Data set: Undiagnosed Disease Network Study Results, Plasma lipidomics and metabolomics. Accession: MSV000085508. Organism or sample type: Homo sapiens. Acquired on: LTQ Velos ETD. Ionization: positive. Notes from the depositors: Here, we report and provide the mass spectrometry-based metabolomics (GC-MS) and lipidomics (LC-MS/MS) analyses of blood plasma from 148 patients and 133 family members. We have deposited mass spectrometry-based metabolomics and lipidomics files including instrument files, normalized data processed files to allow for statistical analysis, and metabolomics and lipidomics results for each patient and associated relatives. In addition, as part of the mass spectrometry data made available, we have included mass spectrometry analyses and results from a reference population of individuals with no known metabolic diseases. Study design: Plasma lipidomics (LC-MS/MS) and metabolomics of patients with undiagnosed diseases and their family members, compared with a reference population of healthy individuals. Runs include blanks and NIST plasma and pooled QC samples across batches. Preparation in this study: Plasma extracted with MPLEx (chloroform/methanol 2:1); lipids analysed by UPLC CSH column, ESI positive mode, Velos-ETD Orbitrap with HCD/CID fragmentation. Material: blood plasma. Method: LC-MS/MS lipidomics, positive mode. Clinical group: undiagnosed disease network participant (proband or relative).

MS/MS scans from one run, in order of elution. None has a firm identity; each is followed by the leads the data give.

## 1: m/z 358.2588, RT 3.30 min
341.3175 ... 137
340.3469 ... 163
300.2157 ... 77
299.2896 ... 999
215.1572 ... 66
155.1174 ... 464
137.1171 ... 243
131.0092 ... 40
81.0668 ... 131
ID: Ion formula C19H36NO5+; adduct and structure open. This scan alone may not settle the call. Much of the strong signal is not assigned to this ion.

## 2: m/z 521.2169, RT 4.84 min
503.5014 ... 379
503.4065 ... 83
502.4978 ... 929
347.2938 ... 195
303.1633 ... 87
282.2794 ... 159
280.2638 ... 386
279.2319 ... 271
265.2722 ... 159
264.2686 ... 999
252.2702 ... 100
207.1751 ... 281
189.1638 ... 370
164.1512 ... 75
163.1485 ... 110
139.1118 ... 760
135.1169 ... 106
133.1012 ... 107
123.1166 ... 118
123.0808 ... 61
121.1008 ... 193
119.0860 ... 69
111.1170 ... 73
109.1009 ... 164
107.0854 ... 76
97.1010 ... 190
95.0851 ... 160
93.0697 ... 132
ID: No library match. Formula: undetermined. Small ions: 163.1485 C12H19+, 139.1118 C9H15O+, 135.1169 C10H15+, 133.1012 C10H13+, 123.1166 C9H15+, 123.0808 C8H11O+, 121.1008 C9H13+, 119.0860 C9H11+, 111.1170 C8H15+, 109.1009 C8H13+, 107.0854 C8H11+, 97.1010 C7H13+, 95.0851 C7H11+, 93.0697 C7H9+.

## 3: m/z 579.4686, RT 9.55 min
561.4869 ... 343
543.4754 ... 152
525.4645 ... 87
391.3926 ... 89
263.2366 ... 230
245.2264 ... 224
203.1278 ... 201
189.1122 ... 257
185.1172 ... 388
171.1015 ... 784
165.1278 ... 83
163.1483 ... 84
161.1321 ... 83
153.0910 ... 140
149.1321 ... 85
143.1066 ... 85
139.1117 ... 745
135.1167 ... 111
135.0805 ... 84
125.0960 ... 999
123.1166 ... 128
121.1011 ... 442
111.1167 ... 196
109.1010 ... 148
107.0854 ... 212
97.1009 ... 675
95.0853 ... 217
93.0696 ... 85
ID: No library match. Formula: undetermined. Small ions: 171.1015 C9H15O3+, 165.1278 C11H17O+, 163.1483 C12H19+, 161.1321 C12H17+, 149.1321 C11H17+, 143.1066 C8H15O2+, 139.1117 C9H15O+, 135.1167 C10H15+, 135.0805 C9H11O+, 125.0960 C8H13O+, 123.1166 C9H15+, 121.1011 C9H13+, 111.1167 C8H15+, 109.1010 C8H13+, 107.0854 C8H11+, 97.1009 C7H13+, 95.0853 C7H11+, 93.0696 C7H9+.

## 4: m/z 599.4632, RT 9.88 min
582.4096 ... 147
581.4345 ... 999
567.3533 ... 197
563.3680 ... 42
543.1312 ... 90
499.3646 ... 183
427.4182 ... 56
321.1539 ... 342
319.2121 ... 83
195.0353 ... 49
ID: Tentative composition C36H64NaO5+. Another ion of the same compound would help confirm this.

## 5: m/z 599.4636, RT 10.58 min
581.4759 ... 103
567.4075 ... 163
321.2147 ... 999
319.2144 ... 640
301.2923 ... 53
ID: Tentative composition C36H64NaO5+. This scan alone may not settle the call. Much of the strong signal is not assigned to this ion.

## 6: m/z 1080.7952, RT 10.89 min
999.1420 ... 54
739.9091 ... 109
738.9048 ... 68
177.1121 ... 250 C8H17O4+
175.0960 ... 45 C8H15O4+
133.0859 ... 999 C6H13O3+
131.0697 ... 78 C6H11O3+
128.9533 ... 78
117.0908 ... 147 C6H13O2+
111.1161 ... 42 C8H15+
97.1008 ... 82 C7H13+
ID: C54H114NO19+; most likely C54H110O19 as [M+NH4]+. No structure assigned. Class: Organooxygen compounds. (p = 0.87).
Structure candidates for C54H110O19 [M+NH4]+, most likely first: 0.50 CCCCCCCCCCCCCCCCCCOCCOCCOCCOCCOCCOCCOCCOCCOCCOCCOCCOCCOCCOCCOCCOCCOCCOCCO; 0.50 other

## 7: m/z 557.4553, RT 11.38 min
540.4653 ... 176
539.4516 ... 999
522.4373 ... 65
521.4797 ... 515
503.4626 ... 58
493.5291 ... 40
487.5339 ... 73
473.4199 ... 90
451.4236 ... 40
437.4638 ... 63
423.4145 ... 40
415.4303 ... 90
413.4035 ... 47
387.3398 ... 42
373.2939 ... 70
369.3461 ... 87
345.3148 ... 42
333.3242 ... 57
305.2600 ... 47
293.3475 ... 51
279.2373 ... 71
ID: Tentative composition C36H61O4+.

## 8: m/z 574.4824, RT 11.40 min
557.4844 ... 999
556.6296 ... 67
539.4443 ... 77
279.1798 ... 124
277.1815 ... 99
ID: Tentative composition C36H64NO4+. Another ion of the same compound would help confirm this.

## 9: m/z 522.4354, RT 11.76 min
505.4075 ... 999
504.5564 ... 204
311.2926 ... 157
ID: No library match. Tentative formulas, best first: C28H60NO7+ (score 0.92, explains 49%). If right, neutral C28H56O7, [M+NH4]+.

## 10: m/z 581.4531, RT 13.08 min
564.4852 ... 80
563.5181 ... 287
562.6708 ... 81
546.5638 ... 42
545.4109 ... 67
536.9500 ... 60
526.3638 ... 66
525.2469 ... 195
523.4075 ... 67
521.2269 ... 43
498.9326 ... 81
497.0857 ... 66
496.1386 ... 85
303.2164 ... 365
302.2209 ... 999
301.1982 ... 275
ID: Ion formula C36H62NaO4+; adduct and structure open. Another ion of the same compound would help confirm this.

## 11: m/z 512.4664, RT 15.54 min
495.4771 ... 77
454.4163 ... 108
453.4280 ... 999 C29H57O3+
351.3874 ... 83
ID: Tentative composition C31H62NO4+. (p = 0.71)

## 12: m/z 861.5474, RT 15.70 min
844.5876 ... 67
843.3602 ... 90
829.6263 ... 43
819.4332 ... 44
818.1810 ... 44
817.1867 ... 71
804.4250 ... 74
803.3707 ... 110
802.3560 ... 160
801.4349 ... 152
779.4388 ... 81
777.5969 ... 58
776.5208 ... 999 C41H77O11P+•
765.3438 ... 52
741.4314 ... 199
739.6042 ... 60
697.6995 ... 43
676.6573 ... 68
649.3630 ... 42
601.5245 ... 204
571.5793 ... 46 C40H75O+
570.5380 ... 137 C39H70O2+•
521.3869 ... 41
519.5200 ... 43
ID: A weak lead: PI 36:3, C45H81O13P, [M+H]+. (p = 0.59)

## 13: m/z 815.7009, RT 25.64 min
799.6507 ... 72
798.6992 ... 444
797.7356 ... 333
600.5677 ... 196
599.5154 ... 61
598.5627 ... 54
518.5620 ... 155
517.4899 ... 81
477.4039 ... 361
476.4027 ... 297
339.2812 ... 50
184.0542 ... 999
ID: Tentative composition C47H96N2O6P+. This scan alone may not settle the call.

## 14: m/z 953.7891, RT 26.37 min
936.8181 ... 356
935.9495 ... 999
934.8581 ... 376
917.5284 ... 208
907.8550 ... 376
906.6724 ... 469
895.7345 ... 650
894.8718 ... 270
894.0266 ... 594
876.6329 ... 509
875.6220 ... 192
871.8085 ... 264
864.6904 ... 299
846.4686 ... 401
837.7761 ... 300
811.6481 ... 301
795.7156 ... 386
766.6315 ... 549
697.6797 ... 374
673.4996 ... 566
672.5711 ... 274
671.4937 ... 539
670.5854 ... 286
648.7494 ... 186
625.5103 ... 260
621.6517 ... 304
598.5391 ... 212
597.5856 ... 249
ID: Tentative composition C59H105N2O7+. Another ion of the same compound would help confirm this.

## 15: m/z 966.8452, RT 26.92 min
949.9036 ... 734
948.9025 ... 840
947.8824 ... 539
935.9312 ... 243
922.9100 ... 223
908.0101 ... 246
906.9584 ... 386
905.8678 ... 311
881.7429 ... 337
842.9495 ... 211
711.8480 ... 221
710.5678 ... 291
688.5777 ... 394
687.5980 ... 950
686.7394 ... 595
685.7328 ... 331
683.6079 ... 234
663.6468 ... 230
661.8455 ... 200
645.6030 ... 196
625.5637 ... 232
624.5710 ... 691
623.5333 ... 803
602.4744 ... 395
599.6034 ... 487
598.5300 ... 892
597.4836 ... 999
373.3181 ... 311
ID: Tentative composition C62H112NO6+.

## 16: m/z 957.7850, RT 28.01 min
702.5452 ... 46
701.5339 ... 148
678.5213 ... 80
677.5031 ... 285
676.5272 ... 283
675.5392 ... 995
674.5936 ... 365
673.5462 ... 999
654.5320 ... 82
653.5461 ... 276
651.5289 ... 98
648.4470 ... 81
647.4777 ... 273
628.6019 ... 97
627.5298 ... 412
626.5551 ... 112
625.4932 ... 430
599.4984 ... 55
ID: Ion formula C61H106NaO6+; adduct and structure open. This scan alone may not settle the call.

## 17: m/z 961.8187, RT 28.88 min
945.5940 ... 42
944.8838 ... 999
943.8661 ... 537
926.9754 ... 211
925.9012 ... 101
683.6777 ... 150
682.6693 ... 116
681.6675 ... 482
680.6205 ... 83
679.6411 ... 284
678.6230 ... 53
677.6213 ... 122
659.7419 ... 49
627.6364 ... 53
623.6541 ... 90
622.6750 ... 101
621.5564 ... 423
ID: Tentative composition C63H109O6+.

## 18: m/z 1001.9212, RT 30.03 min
985.9040 ... 96
984.9797 ... 765
983.9628 ... 211
967.0655 ... 109
944.0873 ... 43
943.3536 ... 42
941.8251 ... 210
933.8368 ... 53
919.7590 ... 71
917.5407 ... 40
744.6913 ... 44
721.7073 ... 165 C47H93O4+
720.7737 ... 55
719.7006 ... 180 C46H91N2O3+
704.7668 ... 663
703.7726 ... 269
702.7343 ... 999
701.7515 ... 451 C49H97O+
700.5141 ... 93
699.6678 ... 53
624.5367 ... 60
623.5942 ... 146 C40H79O4+
605.7142 ... 42
604.6073 ... 353
603.5973 ... 231
602.5286 ... 752 C39H70O4+•
601.5649 ... 491 C39H73N2O2+
ID: Tentative composition C63H121N2O6+. Another ion of the same compound would help confirm this. (p = 0.56)
